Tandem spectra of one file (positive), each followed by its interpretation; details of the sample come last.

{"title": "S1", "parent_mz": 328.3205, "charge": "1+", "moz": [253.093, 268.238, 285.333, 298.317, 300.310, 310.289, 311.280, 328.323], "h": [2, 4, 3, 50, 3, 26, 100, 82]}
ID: Ion formula probably C20H42NO2+. RT 38.2 min.

{"title": "S2", "parent_mz": 614.4050, "charge": "1+", "moz": [91.054, 95.085, 105.033, 111.044, 123.117, 129.054, 133.086, 140.143, 201.092, 227.200, 239.236, 251.091, 287.007, 357.066, 358.067, 359.065, 385.294], "h": [100, 3, 14, 17, 2, 26, 5, 3, 2, 3, 6, 2, 3, 9, 3, 5, 7], "annotation": ["C7H7+", "", "C7H5O+", "C6H7O2+", "", "C6H9O3+", "", "", "", "", "C16H31O+", "", "", "", "", "", "C22H41O5+"]}
ID: C36H56NO7+; most likely C36H52O7 as [M+NH4]+. No structure assigned. Confidence 0.85. RT 38.3 min.
Candidates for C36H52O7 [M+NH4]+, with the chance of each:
  18% CCCCCCCCCCCCCCCC(=O)OCC(O)C1OC(c2ccccc2)OC2COC(c3ccccc3)OC21
  10% CC(C)CCCCCCCCCCCCC(=O)OCC(O)C1OC(c2ccccc2)OC2COC(c3ccccc3)OC21
  72% something else

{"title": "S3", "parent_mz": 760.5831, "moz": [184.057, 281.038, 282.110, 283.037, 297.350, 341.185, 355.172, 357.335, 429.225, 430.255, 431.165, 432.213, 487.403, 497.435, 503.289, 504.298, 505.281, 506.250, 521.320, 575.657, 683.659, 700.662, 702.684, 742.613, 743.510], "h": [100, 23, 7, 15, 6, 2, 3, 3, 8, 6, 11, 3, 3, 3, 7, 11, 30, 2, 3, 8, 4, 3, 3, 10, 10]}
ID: Ion formula probably C42H83NO8P+. RT 38.4 min.

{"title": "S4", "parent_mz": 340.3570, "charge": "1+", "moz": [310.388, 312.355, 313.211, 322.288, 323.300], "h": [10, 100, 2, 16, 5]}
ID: Ion formula probably C22H46NO+. This scan alone may not settle the call. RT 38.6 min.

{"title": "S5", "parent_mz": 473.3171, "charge": "1+", "moz": [305.129, 361.192, 417.254, 473.317], "h": [23, 100, 97, 5], "annotation": ["C17H22O3P+", "C21H30O3P+", "C25H38O3P+ loss of C4H8", "precursor"]}
ID: C29H46O3P+; most likely C29H45O3P as [M+H]+. No structure assigned. Likely class: Benzene and substituted derivatives. Confidence 0.70. RT 38.6 min.
Candidates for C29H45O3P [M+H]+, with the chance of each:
  30% CC(C)(C)c1ccc(OP(C)(=O)Oc2ccc(C(C)(C)C)cc2C(C)(C)C)c(C(C)(C)C)c1
  11% bis(2,4-ditert-butylphenyl) methyl phosphite, COP(Oc1ccc(C(C)(C)C)cc1C(C)(C)C)Oc1ccc(C(C)(C)C)cc1C(C)(C)C
  4% Cc1cc(C(C)(C)C)c(OP(O)Oc2ccc(C(C)(C)C)cc2C(C)(C)C)c(C(C)(C)C)c1
  3% Cc1cc(C(C)(C)C)cc(C(C)(C)C)c1OP(O)Oc1ccc(C(C)(C)C)cc1C(C)(C)C
  52% something else

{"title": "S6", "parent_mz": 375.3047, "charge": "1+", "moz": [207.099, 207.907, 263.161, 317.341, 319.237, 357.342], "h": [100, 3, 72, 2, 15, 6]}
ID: Ion formula probably C28H39+. This scan alone may not settle the call. Some main peaks are unassigned, so the spectrum may be mixed. RT 38.7 min.

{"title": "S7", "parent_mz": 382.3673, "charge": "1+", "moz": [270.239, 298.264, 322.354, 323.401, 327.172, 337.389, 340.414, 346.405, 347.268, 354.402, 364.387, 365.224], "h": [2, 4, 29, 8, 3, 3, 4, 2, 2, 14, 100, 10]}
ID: The ion is C24H48NO2+. This scan alone may not settle the call. Some main peaks are unassigned, so the spectrum may be mixed. RT 38.7 min.

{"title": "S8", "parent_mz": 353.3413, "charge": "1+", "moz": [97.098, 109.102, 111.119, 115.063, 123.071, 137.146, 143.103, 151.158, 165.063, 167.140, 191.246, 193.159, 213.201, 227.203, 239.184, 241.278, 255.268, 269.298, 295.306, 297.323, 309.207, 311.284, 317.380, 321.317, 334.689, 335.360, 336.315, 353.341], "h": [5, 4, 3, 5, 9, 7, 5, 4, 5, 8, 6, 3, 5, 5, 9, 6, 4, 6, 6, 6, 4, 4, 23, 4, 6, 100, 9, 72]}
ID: Ion formula probably C23H45O2+. Another ion of the same compound would help confirm this. RT 38.7 min.

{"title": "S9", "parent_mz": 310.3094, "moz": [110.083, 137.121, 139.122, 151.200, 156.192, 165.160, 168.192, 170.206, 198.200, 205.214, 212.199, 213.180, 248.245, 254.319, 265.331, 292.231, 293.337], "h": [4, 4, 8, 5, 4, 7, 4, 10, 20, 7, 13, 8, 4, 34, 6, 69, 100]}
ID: Ion formula probably C20H40NO+. This scan alone may not settle the call. RT 38.7 min.

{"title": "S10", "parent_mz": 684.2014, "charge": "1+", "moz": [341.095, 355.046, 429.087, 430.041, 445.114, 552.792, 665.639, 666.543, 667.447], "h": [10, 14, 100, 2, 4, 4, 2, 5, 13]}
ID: Likely siloxane background ion. This scan alone may not settle the call. Confidence 0.93. RT 38.8 min.

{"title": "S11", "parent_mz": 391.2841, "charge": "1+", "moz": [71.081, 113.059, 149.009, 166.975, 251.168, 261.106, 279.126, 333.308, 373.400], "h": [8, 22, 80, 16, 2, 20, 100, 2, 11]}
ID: Ion formula probably C24H39O4+. This scan alone may not settle the call. Some main peaks are unassigned, so the spectrum may be mixed. RT 38.8 min.

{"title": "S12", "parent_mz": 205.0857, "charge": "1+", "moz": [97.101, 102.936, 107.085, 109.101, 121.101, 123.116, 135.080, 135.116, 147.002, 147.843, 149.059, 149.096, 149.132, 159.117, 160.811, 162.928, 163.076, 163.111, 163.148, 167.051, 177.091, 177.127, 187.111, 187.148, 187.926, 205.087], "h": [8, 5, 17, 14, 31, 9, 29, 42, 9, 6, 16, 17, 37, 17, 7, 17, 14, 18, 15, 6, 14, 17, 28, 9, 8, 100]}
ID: The ion is C12H13O3+. RT 38.8 min.

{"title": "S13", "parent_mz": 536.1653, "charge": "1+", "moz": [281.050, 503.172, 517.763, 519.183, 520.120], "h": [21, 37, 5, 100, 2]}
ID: Likely siloxane background ion. This scan alone may not settle the call. Confidence 0.93. RT 39.0 min.

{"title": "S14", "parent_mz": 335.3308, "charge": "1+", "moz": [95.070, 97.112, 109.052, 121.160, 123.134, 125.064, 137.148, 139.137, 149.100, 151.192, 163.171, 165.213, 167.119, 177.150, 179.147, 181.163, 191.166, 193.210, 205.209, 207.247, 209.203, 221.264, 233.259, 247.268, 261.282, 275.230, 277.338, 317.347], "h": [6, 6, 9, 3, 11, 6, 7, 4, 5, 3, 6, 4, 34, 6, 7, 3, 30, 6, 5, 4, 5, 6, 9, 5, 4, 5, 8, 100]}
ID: The ion is C23H43O+. This scan alone may not settle the call. Some main peaks are unassigned, so the spectrum may be mixed. RT 39.0 min.

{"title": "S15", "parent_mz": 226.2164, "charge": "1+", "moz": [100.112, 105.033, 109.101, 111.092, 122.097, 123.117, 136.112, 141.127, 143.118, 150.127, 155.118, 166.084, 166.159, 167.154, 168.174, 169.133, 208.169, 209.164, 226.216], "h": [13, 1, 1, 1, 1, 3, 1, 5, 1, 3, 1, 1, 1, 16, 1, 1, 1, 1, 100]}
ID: Small ions: 168.174 C11H22N+, 100.112 C6H14N+. RT 39.0 min.

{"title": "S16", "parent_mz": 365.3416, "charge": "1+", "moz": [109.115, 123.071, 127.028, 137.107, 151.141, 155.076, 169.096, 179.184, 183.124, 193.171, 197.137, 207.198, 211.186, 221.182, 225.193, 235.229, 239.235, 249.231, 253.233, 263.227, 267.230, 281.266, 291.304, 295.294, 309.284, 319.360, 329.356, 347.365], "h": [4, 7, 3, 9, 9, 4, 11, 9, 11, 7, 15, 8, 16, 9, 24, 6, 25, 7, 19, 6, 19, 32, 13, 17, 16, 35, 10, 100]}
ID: The ion is C24H45O2+. This scan alone may not settle the call. Some main peaks are unassigned, so the spectrum may be mixed. RT 39.2 min.

{"title": "S17", "parent_mz": 370.3679, "charge": "1+", "moz": [95.085, 97.101, 100.039, 102.091, 104.070, 109.101, 110.096, 111.117, 113.077, 119.085, 123.117, 137.133, 225.221, 270.315, 284.297, 296.296, 296.331, 298.309, 310.313, 310.346, 314.340, 324.326, 325.329, 328.080, 328.361, 334.312, 340.357, 352.356], "h": [19, 11, 5, 5, 5, 18, 7, 7, 3, 6, 10, 4, 3, 13, 3, 3, 6, 4, 3, 25, 17, 100, 98, 13, 3, 3, 24, 79], "annotation": ["C7H11+", "C7H13+", "", "C5H12NO+", "C4H10NO2+", "C8H13+", "C7H12N+", "C8H15+", "", "C9H11+", "C9H15+", "", "", "C18H40N+", "", "", "C20H42N+ loss of C3H6O2", "", "", "C21H44N+ loss of C2H4O2", "C20H44NO+ loss of C3H4O", "C21H42NO+ loss of C2H6O", "", "", "", "", "C22H46NO+ loss of CH2O", "C23H46NO+ loss of H2O"]}
ID: Ion formula probably C23H48NO2+. This scan alone may not settle the call. Confidence 0.87. RT 39.4 min.

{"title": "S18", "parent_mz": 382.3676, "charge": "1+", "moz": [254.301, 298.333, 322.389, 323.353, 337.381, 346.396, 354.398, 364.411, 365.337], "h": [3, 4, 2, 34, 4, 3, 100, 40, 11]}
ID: The ion is C24H48NO2+. This scan alone may not settle the call. Some main peaks are unassigned, so the spectrum may be mixed. RT 39.7 min.

{"title": "S19", "parent_mz": 361.1931, "charge": "1+", "moz": [135.080, 175.111, 249.067, 305.130, 361.192], "h": [2, 2, 21, 81, 100], "annotation": ["", "", "C13H14O3P+", "C17H22O3P+ loss of C4H8", "precursor"]}
ID: C21H30O3P+; most likely C21H29O3P as [M+H]+. No structure assigned. Likely class: Benzene and substituted derivatives. Confidence 0.70. RT 39.8 min.
Candidates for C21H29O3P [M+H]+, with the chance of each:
  20% CC(C)(C)c1ccc(OP(C)(=O)Oc2ccc(C(C)(C)C)cc2)cc1
  4% CC(C)(C)c1ccccc1OP(C)(=O)Oc1ccccc1C(C)(C)C (in silico)
  76% something else

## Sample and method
Organism: Homo sapiens
Acquired on: LTQ Orbitrap Velos
This injection: material: primary lung fibroblasts; treatment: mock infection (control); method: lipidomics LC-MS/MS, HSST3 column, positive mode; time: 24 h
Study: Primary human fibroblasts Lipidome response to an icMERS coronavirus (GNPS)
